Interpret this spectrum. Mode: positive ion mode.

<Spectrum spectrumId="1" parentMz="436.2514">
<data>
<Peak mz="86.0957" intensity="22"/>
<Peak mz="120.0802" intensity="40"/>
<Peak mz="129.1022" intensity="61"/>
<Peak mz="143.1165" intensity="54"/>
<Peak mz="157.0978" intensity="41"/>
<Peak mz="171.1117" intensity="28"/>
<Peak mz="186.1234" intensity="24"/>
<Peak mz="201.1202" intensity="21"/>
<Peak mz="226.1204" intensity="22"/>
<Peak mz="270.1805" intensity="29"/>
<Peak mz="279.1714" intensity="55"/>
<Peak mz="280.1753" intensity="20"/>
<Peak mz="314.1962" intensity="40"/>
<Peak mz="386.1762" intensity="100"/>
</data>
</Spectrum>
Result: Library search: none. No confident formula. By mass alone: 129.1022 C6H13N2O+, 120.0802 C8H10N+, 86.0957 C5H12N+. Possible markers: 120.0802 (phenylalanine immonium), 86.0957 (leucine or isoleucine immonium). It comes off at 4.0 min.

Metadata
Sample origin: Homo sapiens
Acquired on: maXis
This injection: material: sputum; clinical group: cystic fibrosis; method: Bruker maXis Impact II, C18 reversed-phase LC-MS/MS; extract: ethyl acetate and methanol
Title: Longitudinal CF Sputum Samples
